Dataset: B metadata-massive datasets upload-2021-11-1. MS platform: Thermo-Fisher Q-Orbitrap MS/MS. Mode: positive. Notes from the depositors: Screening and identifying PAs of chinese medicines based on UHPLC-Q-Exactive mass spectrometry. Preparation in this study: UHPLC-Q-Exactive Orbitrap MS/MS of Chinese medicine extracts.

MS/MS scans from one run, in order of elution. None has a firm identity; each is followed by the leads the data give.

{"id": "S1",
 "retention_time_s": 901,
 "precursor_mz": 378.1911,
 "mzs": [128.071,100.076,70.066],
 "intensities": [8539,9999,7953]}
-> C20H28NO6+; most likely C20H27NO6 as [M+H]+. No structure assigned. (p = 0.89).
Peak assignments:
  m/z 128.071 C6H10NO2+
  m/z 100.076 C5H10NO+
  m/z 70.066 C4H8N+

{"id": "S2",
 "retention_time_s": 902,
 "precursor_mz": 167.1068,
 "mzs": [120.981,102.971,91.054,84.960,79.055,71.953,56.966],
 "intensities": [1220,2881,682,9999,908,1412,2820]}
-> Ion formula probably C10H15O2+. The call may need more than this one scan. Some main peaks are unassigned, so the spectrum may be mixed.

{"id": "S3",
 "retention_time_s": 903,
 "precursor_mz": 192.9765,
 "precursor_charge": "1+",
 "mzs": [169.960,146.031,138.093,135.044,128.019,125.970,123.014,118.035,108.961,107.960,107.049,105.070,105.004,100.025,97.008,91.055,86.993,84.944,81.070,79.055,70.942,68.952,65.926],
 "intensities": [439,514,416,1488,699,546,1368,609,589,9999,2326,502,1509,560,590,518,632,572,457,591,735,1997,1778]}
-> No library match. No confident formula.

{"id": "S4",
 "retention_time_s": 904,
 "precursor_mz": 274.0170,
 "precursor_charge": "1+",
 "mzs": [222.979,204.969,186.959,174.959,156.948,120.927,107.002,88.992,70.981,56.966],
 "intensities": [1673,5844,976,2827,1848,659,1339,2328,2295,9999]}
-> Reads as inorganic or metal-containing ion. (p = 0.80)

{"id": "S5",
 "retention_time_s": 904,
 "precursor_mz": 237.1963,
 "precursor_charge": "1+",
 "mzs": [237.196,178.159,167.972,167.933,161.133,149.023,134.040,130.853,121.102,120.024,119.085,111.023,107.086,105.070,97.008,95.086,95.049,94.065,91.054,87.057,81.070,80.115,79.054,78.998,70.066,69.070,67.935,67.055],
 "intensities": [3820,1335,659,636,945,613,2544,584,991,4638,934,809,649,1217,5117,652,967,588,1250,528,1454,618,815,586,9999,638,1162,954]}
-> Ion formula probably C14H25N2O+. (p = 0.54).
Peak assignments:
  m/z 237.196 C14H25N2O+ precursor
  m/z 178.159 C12H20N+
  m/z 161.133 C12H17+
  m/z 121.102 C9H13+
  m/z 119.085 C9H11+
  m/z 107.086 C8H11+
  m/z 105.070 C8H9+
  m/z 95.086 C7H11+
  m/z 95.049 C6H7O+
  m/z 94.065 C6H8N+
  m/z 91.054 C7H7+
  m/z 81.070 C6H9+
  m/z 79.054 C6H7+
  m/z 70.066 C4H8N+
  m/z 69.070 C5H9+
  m/z 67.055 C5H7+

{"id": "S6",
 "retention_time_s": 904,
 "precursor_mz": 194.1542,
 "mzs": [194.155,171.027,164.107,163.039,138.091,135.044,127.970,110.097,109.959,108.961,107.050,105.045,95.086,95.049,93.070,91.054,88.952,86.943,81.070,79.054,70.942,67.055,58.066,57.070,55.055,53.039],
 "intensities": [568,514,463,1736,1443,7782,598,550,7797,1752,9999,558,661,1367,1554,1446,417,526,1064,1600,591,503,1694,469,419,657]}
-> Ion formula probably C12H20NO+. (p = 0.79).
Peak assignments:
  m/z 194.155 C12H20NO+ precursor
  m/z 164.107 C10H14NO+
  m/z 138.091 C8H12NO+
  m/z 110.097 C7H12N+
  m/z 107.050 C7H7O+
  m/z 95.086 C7H11+
  m/z 95.049 C6H7O+
  m/z 93.070 C7H9+
  m/z 91.054 C7H7+
  m/z 81.070 C6H9+
  m/z 79.054 C6H7+
  m/z 67.055 C5H7+
  m/z 58.066 C3H8N+
  m/z 57.070 C4H9+
  m/z 55.055 C4H7+
  m/z 53.039 C4H5+

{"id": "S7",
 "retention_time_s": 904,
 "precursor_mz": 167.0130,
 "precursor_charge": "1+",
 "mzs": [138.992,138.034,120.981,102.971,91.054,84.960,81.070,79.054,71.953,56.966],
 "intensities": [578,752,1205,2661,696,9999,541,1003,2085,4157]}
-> Probably not a sample metabolite as such: calcium adduct ion, CaC5H7N2O2+. (p = 0.75)

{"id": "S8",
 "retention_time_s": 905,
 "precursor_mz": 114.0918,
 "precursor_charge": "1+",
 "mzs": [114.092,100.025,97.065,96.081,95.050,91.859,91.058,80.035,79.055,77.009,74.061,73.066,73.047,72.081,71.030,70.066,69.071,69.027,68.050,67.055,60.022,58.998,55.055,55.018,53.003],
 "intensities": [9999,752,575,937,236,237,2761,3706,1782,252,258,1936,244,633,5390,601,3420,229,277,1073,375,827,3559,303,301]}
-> Composition C6H12NO+; not identified further. (p = 0.99).
Peak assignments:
  m/z 114.092 C6H12NO+ precursor
  m/z 97.065 C6H9O+
  m/z 96.081 C6H10N+
  m/z 79.055 C6H7+
  m/z 74.061 C3H8NO+
  m/z 73.066 C4H9O+
  m/z 72.081 C4H10N+
  m/z 70.066 C4H8N+
  m/z 69.071 C5H9+
  m/z 68.050 C4H6N+
  m/z 67.055 C5H7+
  m/z 55.055 C4H7+
  m/z 55.018 C3H3O+
  m/z 53.003 C3HO+

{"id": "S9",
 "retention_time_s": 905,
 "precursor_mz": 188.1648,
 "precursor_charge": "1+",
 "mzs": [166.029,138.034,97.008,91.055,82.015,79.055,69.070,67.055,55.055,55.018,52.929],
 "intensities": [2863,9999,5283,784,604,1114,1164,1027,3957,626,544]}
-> Ion formula probably C10H22NO2+. Some main peaks are unassigned, so the spectrum may be mixed.

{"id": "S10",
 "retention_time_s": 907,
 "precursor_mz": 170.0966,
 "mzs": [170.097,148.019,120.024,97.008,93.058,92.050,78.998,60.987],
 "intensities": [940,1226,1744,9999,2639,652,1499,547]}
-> Composition C12H12N+; not identified further.

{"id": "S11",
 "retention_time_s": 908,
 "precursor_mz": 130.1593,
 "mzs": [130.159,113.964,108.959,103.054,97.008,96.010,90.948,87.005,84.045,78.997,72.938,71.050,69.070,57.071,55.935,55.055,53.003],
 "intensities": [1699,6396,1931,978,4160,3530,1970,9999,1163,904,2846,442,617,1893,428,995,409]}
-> Ion formula probably C8H20N+. The call may need more than this one scan. Some main peaks are unassigned, so the spectrum may be mixed.

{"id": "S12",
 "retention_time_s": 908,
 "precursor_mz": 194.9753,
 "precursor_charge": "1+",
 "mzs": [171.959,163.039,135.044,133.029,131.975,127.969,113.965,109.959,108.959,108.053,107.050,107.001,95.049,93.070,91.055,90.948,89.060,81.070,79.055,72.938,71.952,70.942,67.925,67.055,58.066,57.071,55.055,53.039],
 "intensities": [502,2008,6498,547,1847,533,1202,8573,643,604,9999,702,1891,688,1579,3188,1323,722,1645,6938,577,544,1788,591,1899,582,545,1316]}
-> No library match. No confident formula.

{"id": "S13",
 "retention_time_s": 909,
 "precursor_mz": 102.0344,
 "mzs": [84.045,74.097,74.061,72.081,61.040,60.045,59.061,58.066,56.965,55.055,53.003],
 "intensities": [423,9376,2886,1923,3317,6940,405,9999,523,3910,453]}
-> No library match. No confident formula.

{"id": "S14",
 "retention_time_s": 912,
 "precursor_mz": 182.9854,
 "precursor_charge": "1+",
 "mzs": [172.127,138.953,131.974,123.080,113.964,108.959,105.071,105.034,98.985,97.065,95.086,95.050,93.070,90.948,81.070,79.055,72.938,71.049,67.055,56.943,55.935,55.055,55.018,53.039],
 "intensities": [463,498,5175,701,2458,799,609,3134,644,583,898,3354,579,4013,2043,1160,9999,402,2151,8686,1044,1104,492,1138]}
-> Reads as inorganic or metal-containing ion. (p = 0.80)

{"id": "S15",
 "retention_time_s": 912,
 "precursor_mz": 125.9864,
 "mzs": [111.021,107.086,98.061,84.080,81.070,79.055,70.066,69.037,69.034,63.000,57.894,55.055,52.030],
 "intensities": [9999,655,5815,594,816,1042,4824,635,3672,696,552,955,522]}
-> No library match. No confident formula.

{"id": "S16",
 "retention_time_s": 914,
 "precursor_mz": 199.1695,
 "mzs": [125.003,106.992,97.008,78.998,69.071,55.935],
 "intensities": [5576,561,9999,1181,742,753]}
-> Composition C12H23O2+; not identified further. Another ion of the same compound would help confirm this. Some main peaks are unassigned, so the spectrum may be mixed.

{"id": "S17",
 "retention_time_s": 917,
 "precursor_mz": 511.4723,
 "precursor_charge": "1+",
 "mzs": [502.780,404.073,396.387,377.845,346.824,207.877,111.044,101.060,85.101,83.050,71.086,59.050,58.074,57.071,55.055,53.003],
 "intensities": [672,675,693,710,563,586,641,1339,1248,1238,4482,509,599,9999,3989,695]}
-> Ion formula probably C32H63O4+. (p = 0.75).
Peak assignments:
  m/z 111.044 C6H7O2+
  m/z 101.060 C5H9O2+
  m/z 85.101 C6H13+
  m/z 83.050 C5H7O+
  m/z 71.086 C5H11+
  m/z 59.050 C3H7O+
  m/z 57.071 C4H9+
  m/z 55.055 C4H7+
  m/z 53.003 C3HO+

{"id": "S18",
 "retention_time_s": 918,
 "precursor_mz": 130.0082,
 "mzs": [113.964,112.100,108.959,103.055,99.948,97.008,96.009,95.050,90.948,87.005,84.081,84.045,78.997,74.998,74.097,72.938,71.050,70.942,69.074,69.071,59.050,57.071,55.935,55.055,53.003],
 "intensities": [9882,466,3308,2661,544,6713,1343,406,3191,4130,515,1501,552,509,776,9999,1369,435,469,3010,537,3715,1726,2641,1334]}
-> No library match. No confident formula.

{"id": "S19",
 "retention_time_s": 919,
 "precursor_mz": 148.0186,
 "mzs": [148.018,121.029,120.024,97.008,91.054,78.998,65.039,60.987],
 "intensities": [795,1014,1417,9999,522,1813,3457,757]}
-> Composition C11H2N+; not identified further. Possibly formed in the source.
